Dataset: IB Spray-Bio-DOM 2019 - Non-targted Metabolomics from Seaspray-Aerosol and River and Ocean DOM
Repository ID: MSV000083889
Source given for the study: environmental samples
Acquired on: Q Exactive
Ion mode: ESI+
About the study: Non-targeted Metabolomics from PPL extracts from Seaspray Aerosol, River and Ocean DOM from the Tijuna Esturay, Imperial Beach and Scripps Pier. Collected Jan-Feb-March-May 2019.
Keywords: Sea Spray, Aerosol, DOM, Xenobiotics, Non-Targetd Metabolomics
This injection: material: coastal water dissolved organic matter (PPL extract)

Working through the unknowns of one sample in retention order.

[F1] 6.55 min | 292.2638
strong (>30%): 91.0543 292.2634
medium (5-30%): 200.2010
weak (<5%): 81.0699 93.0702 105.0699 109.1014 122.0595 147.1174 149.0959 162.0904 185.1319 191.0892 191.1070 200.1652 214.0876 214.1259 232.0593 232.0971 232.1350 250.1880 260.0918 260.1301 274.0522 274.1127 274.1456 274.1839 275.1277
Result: Likely formula C19H34NO ([M]+, ion C19H34NO+). Class: Benzene and substituted derivatives.
Peak formulas, by exact mass: 91.0543 C7H7+; 200.2010 C12H26NO+ (C7H8 lost); 292.2634 precursor
Structure candidates, most likely first: 16% C[N+](C)(CCCCCCCCCCO)Cc1ccccc1 as [M]+ (in silico); 6% 12-(benzylamino)dodecan-1-ol, OCCCCCCCCCCCCNCc1ccccc1 as [M+H]+; 78% other

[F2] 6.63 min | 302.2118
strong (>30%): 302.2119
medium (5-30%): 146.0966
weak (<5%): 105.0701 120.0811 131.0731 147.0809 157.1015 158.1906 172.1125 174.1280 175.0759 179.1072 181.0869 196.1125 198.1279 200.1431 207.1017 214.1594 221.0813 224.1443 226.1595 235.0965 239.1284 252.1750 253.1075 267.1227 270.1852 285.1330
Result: Likely formula C19H27NO2 ([M+H]+, ion C19H28NO2+).
Peak formulas, by exact mass: 105.0701 C8H9+ (C11H19NO2 lost); 120.0811 C8H10N+ (C11H18O2 lost); 146.0966 C10H12N+ (C9H16O2 lost); 157.1015 C12H13+ (C7H15NO2 lost); 172.1125 C12H14N+ (C7H14O2 lost); 174.1280 C12H16N+ (C7H12O2 lost); 175.0759 C11H11O2+ (C8H17N lost); 179.1072 C11H15O2+ (C8H13N lost); 198.1279 C14H16N+ (C5H12O2 lost); 200.1431 C14H18N+ (C5H10O2 lost); 214.1594 C15H20N+ (C4H8O2 lost); 224.1443 C16H18N+ (C3H10O2 lost); 226.1595 C16H20N+ (C3H8O2 lost); 252.1750 C18H22N+ (CH6O2 lost); 270.1852 C18H24NO+ (CH4O lost); 302.2119 precursor

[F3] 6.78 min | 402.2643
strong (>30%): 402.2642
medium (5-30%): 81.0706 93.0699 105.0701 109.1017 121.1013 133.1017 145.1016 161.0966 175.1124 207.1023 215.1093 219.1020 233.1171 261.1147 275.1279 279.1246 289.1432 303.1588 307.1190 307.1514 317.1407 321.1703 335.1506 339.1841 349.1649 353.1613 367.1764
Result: Tentative composition C24H36NO4+.
Peak formulas, by exact mass: 81.0706 C6H9+; 93.0699 C7H9+; 105.0701 C8H9+; 109.1017 C8H13+; 121.1013 C9H13+; 133.1017 C10H13+; 145.1016 C11H13+; 161.0966 C11H13O+; 175.1124 C12H15O+; 207.1023 C12H15O3+ (C12H21NO lost); 219.1020 C13H15O3+ (C11H21NO lost); 233.1171 C14H17O3+ (C10H19NO lost); 275.1279 C16H19O4+ (C8H17N lost); 289.1432 C17H21O4+ (C7H15N lost); 303.1588 C18H23O4+ (C6H13N lost); 402.2642 precursor

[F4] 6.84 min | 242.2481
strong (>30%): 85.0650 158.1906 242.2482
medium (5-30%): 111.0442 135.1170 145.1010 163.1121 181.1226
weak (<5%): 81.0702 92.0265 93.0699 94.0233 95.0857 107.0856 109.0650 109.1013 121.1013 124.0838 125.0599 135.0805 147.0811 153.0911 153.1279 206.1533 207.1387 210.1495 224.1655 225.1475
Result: Likely formula C15H31NO ([M+H]+, ion C15H32NO+).
Peak formulas, by exact mass: 85.0650 C5H9O+ (C10H23N lost); 158.1906 C10H24N+ (C5H8O lost); 242.2482 precursor

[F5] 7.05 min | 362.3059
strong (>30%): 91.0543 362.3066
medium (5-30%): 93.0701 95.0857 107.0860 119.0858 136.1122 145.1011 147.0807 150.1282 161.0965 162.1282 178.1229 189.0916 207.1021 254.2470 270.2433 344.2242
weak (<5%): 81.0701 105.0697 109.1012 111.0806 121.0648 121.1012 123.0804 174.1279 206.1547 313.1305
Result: Tentative composition C23H40NO2+.
Peak formulas, by exact mass: 81.0701 C6H9+; 91.0543 C7H7+; 93.0701 C7H9+; 95.0857 C7H11+; 105.0697 C8H9+; 107.0860 C8H11+; 109.1012 C8H13+; 111.0806 C7H11O+; 119.0858 C9H11+; 121.0648 C8H9O+; 121.1012 C9H13+; 123.0804 C8H11O+; 136.1122 C9H14N+; 145.1011 C11H13+; 147.0807 C10H11O+; 150.1282 C10H16N+; 161.0965 C11H13O+; 162.1282 C11H16N+; 174.1279 C12H16N+ (C11H24O2 lost); 178.1229 C11H16NO+ (C12H24O lost); 189.0916 C12H13O2+ (C11H27N lost); 206.1547 C13H20NO+ (C10H20O lost); 270.2433 C16H32NO2+ (C7H8 lost); 362.3066 precursor

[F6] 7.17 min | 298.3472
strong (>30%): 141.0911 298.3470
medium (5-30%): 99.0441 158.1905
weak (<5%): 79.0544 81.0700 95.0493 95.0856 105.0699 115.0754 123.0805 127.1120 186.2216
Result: Tentative composition C20H44N+.

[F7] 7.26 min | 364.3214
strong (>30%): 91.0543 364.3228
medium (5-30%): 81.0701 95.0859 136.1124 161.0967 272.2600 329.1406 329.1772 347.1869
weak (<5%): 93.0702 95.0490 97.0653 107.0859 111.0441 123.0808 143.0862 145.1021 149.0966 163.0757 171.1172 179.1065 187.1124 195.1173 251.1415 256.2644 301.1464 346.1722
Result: Likely formula C23H42NO2 ([M]+, ion C23H42NO2+).
Peak formulas, by exact mass: 81.0701 C6H9+; 91.0543 C7H7+; 93.0702 C7H9+; 95.0490 C6H7O+; 95.0859 C7H11+; 97.0653 C6H9O+; 107.0859 C8H11+; 111.0441 C6H7O2+; 123.0808 C8H11O+; 136.1124 C9H14N+; 143.0862 C11H11+; 145.1021 C11H13+; 149.0966 C10H13O+; 161.0967 C11H13O+; 163.0757 C10H11O2+; 171.1172 C13H15+ (C10H27NO2 lost); 179.1065 C11H15O2+ (C12H27N lost); 187.1124 C13H15O+ (C10H27NO lost); 256.2644 C16H34NO+ (C7H8O lost); 364.3228 precursor
Structure candidates for C23H42NO2 [M]+, most likely first: 21% benzoxonium chloride, CCCCCCCCCCCC[N+](CCO)(CCO)Cc1ccccc1; 12% C[N+](C)(CCCCCCCCCCCCC(O)CO)Cc1ccccc1 (in silico); 67% other

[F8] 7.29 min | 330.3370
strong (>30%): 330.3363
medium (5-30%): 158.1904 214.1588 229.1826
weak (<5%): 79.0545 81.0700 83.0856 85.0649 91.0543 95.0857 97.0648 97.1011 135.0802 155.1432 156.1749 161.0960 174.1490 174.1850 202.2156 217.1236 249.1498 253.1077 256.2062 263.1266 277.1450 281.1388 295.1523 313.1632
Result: Tentative composition C20H44NO2+.
Peak formulas, by exact mass: 79.0545 C6H7+; 81.0700 C6H9+; 83.0856 C6H11+; 85.0649 C5H9O+; 95.0857 C7H11+; 97.0648 C6H9O+; 97.1011 C7H13+; 155.1432 C10H19O+ (C10H25NO lost); 156.1749 C10H22N+ (C10H22O2 lost); 158.1904 C10H24N+ (C10H20O2 lost); 174.1490 C9H20NO2+ (C11H24 lost); 174.1850 C10H24NO+ (C10H20O lost); 330.3363 precursor

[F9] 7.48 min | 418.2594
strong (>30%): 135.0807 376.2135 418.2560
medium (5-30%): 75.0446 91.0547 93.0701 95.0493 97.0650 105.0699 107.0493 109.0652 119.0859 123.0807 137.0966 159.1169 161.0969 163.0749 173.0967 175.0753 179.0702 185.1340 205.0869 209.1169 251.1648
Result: Mass differences fit C3H6 to 376.2135. By mass alone: 159.1169 C12H15+, 137.0966 C9H13O+, 135.0807 C9H11O+, 123.0807 C8H11O+, 119.0859 C9H11+, 109.0652 C7H9O+, 107.0493 C7H7O+, 105.0699 C8H9+, 97.0650 C6H9O+, 95.0493 C6H7O+, 93.0701 C7H9+, 91.0547 C7H7+, 75.0446 C3H7O2+.

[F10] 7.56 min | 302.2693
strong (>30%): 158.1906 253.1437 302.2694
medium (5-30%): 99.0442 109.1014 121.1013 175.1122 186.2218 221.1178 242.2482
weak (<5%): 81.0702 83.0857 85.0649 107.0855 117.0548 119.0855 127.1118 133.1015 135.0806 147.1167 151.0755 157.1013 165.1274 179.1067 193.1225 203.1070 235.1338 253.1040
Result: Tentative composition C17H36NO3+.
Peak formulas, by exact mass: 81.0702 C6H9+; 99.0442 C5H7O2+; 107.0855 C8H11+ (C9H25NO3 lost); 109.1014 C8H13+ (C9H23NO3 lost); 117.0548 C5H9O3+ (C12H27N lost); 121.1013 C9H13+ (C8H23NO3 lost); 127.1118 C8H15O+ (C9H21NO2 lost); 147.1167 C11H15+ (C6H21NO3 lost); 158.1906 C10H24N+ (C7H12O3 lost); 165.1274 C11H17O+ (C6H19NO2 lost); 186.2218 C12H28N+ (C5H8O3 lost); 242.2482 C15H32NO+ (C2H4O2 lost); 302.2694 precursor

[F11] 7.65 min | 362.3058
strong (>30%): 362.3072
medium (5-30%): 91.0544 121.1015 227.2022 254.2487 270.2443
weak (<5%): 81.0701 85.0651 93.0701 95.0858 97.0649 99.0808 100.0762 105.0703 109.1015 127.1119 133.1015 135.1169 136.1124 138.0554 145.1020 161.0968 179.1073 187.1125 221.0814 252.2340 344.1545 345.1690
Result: Likely formula C23H40NO2 ([M]+, ion C23H40NO2+). Class: Benzene and substituted derivatives.
Peak formulas, by exact mass: 81.0701 C6H9+; 85.0651 C5H9O+; 91.0544 C7H7+; 93.0701 C7H9+; 95.0858 C7H11+; 97.0649 C6H9O+; 99.0808 C6H11O+; 100.0762 C5H10NO+; 105.0703 C8H9+; 109.1015 C8H13+; 121.1015 C9H13+; 127.1119 C8H15O+; 133.1015 C10H13+; 135.1169 C10H15+; 136.1124 C9H14N+; 138.0554 C7H8NO2+; 145.1020 C11H13+; 161.0968 C11H13O+; 179.1073 C11H15O2+ (C12H25N lost); 187.1125 C13H15O+ (C10H25NO lost); 254.2487 C16H32NO+ (C7H8O lost); 362.3072 precursor

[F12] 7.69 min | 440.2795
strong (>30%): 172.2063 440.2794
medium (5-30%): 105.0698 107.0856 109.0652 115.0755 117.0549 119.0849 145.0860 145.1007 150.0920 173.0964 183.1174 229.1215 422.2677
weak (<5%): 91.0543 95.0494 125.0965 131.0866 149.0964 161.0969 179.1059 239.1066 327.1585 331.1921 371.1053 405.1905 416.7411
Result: Tentative composition C27H38NO4+.
Peak formulas, by exact mass: 91.0543 C7H7+; 95.0494 C6H7O+; 105.0698 C8H9+; 107.0856 C8H11+; 109.0652 C7H9O+; 115.0755 C6H11O2+; 117.0549 C5H9O3+; 119.0849 C9H11+; 125.0965 C8H13O+; 131.0866 C10H11+; 145.0860 C7H13O3+; 145.1007 C11H13+; 149.0964 C10H13O+; 150.0920 C9H12NO+; 161.0969 C11H13O+; 172.2063 C11H26N+; 173.0964 C12H13O+; 179.1059 C11H15O2+; 183.1174 C14H15+; 239.1066 C16H15O2+; 327.1585 C20H23O4+ (C7H15N lost); 440.2794 precursor

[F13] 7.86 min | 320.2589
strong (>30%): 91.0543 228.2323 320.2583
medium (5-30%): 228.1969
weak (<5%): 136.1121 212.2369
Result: Likely formula C20H34NO2 ([M]+, ion C20H34NO2+).
Peak formulas, by exact mass: 91.0543 C7H7+; 228.1969 C13H26NO2+ (C7H8 lost); 228.2323 C14H30NO+ (C6H4O lost); 320.2583 precursor
Structure candidates for C20H34NO2 [M]+, most likely first: 20% C[N+](C)(CCCCCCCCCCC(=O)O)Cc1ccccc1 (in silico); 80% other

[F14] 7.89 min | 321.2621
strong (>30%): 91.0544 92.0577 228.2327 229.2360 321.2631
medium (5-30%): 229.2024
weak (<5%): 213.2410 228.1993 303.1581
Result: Ion formula C20H34NO2+; adduct and structure open. The selected precursor is its M+1 isotope peak.

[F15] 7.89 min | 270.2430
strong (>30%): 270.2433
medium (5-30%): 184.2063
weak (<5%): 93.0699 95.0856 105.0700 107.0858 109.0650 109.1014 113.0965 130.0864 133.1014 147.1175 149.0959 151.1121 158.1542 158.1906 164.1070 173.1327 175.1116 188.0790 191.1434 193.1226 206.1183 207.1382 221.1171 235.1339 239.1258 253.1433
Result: Likely formula C16H31NO2 ([M+H]+, ion C16H32NO2+).
Peak formulas, by exact mass: 95.0856 C7H11+ (C9H21NO2 lost); 107.0858 C8H11+ (C8H21NO2 lost); 109.1014 C8H13+ (C8H19NO2 lost); 113.0965 C7H13O+ (C9H19NO lost); 130.0864 C6H12NO2+ (C10H20 lost); 133.1014 C10H13+ (C6H19NO2 lost); 158.1542 C9H20NO+ (C7H12O lost); 158.1906 C10H24N+ (C6H8O2 lost); 184.2063 C12H26N+ (C4H6O2 lost); 270.2433 precursor

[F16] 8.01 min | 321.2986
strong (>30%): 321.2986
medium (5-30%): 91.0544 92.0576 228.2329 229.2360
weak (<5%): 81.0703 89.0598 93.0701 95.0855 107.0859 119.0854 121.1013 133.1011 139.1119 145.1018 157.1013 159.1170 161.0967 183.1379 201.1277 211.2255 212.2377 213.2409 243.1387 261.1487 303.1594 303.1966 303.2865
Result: Tentative composition C21H38NO+. The selected precursor is its M+1 isotope peak.

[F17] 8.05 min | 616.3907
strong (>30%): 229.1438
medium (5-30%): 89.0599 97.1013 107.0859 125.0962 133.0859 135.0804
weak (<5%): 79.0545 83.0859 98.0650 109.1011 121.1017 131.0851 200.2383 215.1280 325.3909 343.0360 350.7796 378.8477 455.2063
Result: Likely formula C28H54O13 ([M+NH4]+, ion C28H58NO13+). A better scan would help confirm this.
Peak formulas, by exact mass: 89.0599 C4H9O2+; 97.1013 C7H13+; 107.0859 C8H11+; 125.0962 C8H13O+; 133.0859 C6H13O3+; 135.0804 C9H11O+; 200.2383 C13H30N+; 229.1438 C12H21O4+
Structure candidates for C28H54O13 [M+NH4]+, most likely first: 8% O=C(CCCCCCCCC(=O)OCCOCCOCCOCCOCCO)OCCOCCOCCOCCO (in silico); 7% O=C(O)CCCCCCCCC(=O)OCCOCCOCCOCCOCCOCCOCCOCCOCCO (in silico); 85% other

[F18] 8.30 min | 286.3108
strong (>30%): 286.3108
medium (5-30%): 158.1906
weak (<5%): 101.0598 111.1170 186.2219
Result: Likely formula C18H40NO ([M]+, ion C18H40NO+).
Peak formulas, by exact mass: 111.1170 C8H15+ (C10H25NO lost); 158.1906 C10H24N+ (C8H16O lost); 186.2219 C12H28N+ (C6H12O lost); 286.3108 precursor
Structure candidates for C18H40NO [M]+, most likely first: 16% CCCCCCCC[N+](C)(C)CCCCCCCCO (in silico); 84% other

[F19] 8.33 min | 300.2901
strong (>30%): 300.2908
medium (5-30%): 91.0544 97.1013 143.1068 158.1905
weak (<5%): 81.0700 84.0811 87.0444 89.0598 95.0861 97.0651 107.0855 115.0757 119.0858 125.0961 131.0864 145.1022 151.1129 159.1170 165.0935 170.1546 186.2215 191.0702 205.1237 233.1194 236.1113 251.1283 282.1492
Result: Likely formula C18H38NO2 ([M]+, ion C18H38NO2+).
Peak formulas, by exact mass: 81.0700 C6H9+; 84.0811 C5H10N+; 87.0444 C4H7O2+; 91.0544 C7H7+; 95.0861 C7H11+; 97.0651 C6H9O+; 97.1013 C7H13+; 107.0855 C8H11+ (C10H27NO2 lost); 115.0757 C6H11O2+ (C12H27N lost); 119.0858 C9H11+ (C9H27NO2 lost); 125.0961 C8H13O+ (C10H25NO lost); 143.1068 C8H15O2+ (C10H23N lost); 158.1905 C10H24N+ (C8H14O2 lost); 170.1546 C10H20NO+ (C8H18O lost); 186.2215 C12H28N+ (C6H10O2 lost); 300.2908 precursor
Structure candidates for C18H38NO2 [M]+, most likely first: 10% CCCCCCCC[N+](C)(C)CCCCCCCC(=O)O (in silico); 90% other
